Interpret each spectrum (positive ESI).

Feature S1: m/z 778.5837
TALL, over 30%:
778.5837 [precursor]
MEDIUM, 5 to 30%:
707.5234 708.5255 184.0526 [C12H8O2+•]
SHORT, up to 5%:
709.5287 775.4942 776.4999 451.2747 452.2802 775.6528 776.6623 381.1960 185.0576 355.0605
Best ion formula, uncertain: C43H81NNaO9+. This ion alone may not settle the call. (p = 0.69). Retention time: 593 s.

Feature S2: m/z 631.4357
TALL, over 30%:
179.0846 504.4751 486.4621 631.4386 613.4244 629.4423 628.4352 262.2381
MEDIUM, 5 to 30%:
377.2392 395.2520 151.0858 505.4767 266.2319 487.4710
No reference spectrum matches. Formula: undetermined. Losses from the precursor: H2O to 613.4244. Retention time: 508 s.

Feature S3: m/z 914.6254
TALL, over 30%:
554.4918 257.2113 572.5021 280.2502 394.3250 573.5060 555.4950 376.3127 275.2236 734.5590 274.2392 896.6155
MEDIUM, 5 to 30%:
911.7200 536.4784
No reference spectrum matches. Formula: undetermined. Losses from the precursor: H2O to 896.6155, C6H12O6 to 734.5590. Retention time: 524 s.

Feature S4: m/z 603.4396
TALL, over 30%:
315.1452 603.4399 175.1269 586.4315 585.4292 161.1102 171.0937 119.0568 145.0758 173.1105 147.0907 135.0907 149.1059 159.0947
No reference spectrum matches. Formula: undetermined. Losses from the precursor: H2O to 585.4292. By mass alone: 145.0758 C9H9N2+. Retention time: 511 s.

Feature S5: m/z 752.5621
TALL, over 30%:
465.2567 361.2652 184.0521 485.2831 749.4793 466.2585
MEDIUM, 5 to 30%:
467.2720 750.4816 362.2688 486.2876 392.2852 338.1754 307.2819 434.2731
Best ion formula, uncertain: C43H79NO7P+. A better scan would help confirm this. Much of the strong signal is not assigned to this ion. Retention time: 504 s.

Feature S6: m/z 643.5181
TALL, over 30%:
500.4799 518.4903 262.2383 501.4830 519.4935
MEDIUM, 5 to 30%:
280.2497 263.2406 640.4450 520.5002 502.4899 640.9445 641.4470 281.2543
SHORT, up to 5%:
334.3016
Best ion formula, uncertain: C36H72N2O5P+. This ion alone may not settle the call. Retention time: 568 s.

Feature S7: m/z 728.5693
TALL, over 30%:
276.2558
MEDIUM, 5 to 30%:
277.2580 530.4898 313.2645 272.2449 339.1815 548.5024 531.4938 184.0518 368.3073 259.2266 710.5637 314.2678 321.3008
Best ion formula, uncertain: C41H78NO9+. Retention time: 557 s.

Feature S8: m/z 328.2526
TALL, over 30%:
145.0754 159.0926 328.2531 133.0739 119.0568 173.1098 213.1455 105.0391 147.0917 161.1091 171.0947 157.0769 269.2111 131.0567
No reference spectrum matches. Formula: undetermined. Retention time: 438 s.

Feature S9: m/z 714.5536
TALL, over 30%:
262.2382 [C14H32NO3+] 184.0520 [C12H8O2+•]
MEDIUM, 5 to 30%:
263.2413 516.4747 534.4850 280.2509 250.2375 517.4779 272.2444 535.4902 696.5414 [C40H74NO8+ (H2O lost)]
SHORT, up to 5%:
518.4886 504.4743 245.2100
Probably HexCer 34:2;O3, C40H75NO9, as [M+H]+. (p = 0.76). Retention time: 542 s.

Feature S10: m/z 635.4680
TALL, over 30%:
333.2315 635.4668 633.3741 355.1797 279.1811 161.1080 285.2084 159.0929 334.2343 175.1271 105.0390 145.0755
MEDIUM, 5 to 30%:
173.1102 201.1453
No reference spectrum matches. Formula: undetermined. By mass alone: 145.0755 C9H9N2+. Retention time: 493 s.

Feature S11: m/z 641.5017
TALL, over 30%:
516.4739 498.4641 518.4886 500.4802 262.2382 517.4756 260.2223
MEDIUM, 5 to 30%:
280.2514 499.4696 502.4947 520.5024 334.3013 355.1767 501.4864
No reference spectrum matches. Formula: undetermined. Losses from the precursor: C2H8NO4P to 500.4802. Retention time: 514 s.

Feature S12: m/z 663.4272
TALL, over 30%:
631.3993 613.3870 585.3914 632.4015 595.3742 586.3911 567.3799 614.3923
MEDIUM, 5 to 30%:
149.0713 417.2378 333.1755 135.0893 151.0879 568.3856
C41H59O7+; most likely C41H58O7 as [M+H]+. No structure assigned. Retention time: 454 s.

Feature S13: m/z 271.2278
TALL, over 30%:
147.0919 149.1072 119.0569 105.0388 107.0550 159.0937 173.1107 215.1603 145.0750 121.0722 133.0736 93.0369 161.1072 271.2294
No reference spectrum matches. Formula: undetermined. Retention time: 457 s.

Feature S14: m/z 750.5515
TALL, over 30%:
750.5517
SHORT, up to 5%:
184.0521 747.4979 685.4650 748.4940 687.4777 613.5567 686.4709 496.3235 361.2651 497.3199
Best ion formula, uncertain: C41H77NNaO9+. This ion alone may not settle the call. Retention time: 554 s.

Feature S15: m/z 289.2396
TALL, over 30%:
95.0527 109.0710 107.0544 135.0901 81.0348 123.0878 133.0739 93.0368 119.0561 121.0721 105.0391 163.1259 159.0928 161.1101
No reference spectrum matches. Formula: undetermined. Retention time: 455 s.

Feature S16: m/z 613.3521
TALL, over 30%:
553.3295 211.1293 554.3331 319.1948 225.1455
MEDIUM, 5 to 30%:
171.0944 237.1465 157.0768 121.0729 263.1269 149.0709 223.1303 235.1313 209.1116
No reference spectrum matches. Formula: undetermined. Losses from the precursor: C2H4O2 to 553.3295. Retention time: 435 s.

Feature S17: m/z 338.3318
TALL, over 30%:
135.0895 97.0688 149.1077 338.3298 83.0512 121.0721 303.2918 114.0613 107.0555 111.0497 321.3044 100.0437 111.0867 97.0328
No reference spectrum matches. Formula: undetermined. Losses from the precursor: NH3 to 321.3044. Retention time: 523 s.

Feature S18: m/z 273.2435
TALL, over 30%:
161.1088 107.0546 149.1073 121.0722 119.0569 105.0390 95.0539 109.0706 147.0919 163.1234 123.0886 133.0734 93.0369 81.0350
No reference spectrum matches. Formula: undetermined. Retention time: 444 s.

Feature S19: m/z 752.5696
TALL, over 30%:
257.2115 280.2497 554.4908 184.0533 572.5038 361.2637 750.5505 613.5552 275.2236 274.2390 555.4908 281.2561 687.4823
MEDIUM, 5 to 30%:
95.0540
A weak lead: HexCer 37:4;O3, C43H77NO9, [M+H]+. Retention time: 563 s.

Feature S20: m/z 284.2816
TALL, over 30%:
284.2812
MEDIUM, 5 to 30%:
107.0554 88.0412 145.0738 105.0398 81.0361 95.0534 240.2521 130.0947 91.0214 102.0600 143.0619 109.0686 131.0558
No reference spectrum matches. Formula: undetermined. Retention time: 471 s.

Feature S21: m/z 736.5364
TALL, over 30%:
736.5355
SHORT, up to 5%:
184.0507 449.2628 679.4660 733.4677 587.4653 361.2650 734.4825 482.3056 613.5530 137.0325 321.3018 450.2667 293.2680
Best ion formula, uncertain: C40H75NNaO9+. This ion alone may not settle the call. Retention time: 542 s.

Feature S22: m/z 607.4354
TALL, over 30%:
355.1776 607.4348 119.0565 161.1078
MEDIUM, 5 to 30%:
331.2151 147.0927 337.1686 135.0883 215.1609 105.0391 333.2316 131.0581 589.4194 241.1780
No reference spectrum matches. Formula: undetermined. By mass alone: 161.1078 C10H13N2+. Retention time: 513 s.

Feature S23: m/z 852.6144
TALL, over 30%:
667.6016 [C45H79O3+] 668.6084 [C41H83NO3P+] 184.0512
MEDIUM, 5 to 30%:
632.5297 [C40H73O3P+•] 669.6151 665.5846 85.0670 428.3113 664.5609 127.1207 305.2003 687.4810 685.4667 71.0480
Best ion formula, uncertain: C48H87NO9P+. (p = 0.52). Retention time: 567 s.

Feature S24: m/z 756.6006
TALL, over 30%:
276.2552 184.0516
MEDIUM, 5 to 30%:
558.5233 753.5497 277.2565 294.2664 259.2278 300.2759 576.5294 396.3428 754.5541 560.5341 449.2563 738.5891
Best ion formula, uncertain: C43H82NO9+. A better scan would help confirm this. Retention time: 595 s.

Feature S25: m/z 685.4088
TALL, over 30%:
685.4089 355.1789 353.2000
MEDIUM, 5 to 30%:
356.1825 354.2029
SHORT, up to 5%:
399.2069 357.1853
Composition C41H58NaO7+; not identified further. This ion alone may not settle the call. Retention time: 454 s.

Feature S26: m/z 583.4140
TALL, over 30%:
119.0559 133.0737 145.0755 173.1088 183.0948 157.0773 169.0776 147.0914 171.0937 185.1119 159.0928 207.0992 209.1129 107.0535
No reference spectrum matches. Formula: undetermined. By mass alone: 147.0914 C9H11N2+, 145.0755 C9H9N2+. Retention time: 496 s.

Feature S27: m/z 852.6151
TALL, over 30%:
667.6038 [C45H79O3+] 668.6057 184.0520
MEDIUM, 5 to 30%:
669.6097 428.3082 665.5911 85.0667 425.2979
SHORT, up to 5%:
666.5883 850.7028 71.0489 [C4H7O+] 113.1014 127.1201 253.2731
Best ion formula, uncertain: C48H87NO9P+. (p = 0.52). Retention time: 526 s.

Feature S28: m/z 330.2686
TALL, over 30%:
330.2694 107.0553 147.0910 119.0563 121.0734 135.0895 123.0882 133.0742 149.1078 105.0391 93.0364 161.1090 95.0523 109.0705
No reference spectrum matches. Formula: undetermined. Retention time: 460 s.

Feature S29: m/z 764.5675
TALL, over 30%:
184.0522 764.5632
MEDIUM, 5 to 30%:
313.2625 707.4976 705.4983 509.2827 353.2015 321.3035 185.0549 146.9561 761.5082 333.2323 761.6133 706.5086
Composition C42H79NNaO9+; not identified further. This ion alone may not settle the call. Retention time: 582 s.

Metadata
Organism or sample type: Sarcophyton glaucum
Instrument: maXis
Preparation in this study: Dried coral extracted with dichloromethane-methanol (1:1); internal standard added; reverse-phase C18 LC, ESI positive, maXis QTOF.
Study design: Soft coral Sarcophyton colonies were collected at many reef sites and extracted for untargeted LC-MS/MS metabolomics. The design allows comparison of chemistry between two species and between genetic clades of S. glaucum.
Method: C18 reverse phase, ESI positive, maXis
Genotype: clade F
Extract: dichloromethane-methanol (1:1)
Material: soft coral tissue, dried
Latitude and longitude as deposited: 7.54 N, 134.47 E
Title: Sarcophyton coral samples from Palau
Repository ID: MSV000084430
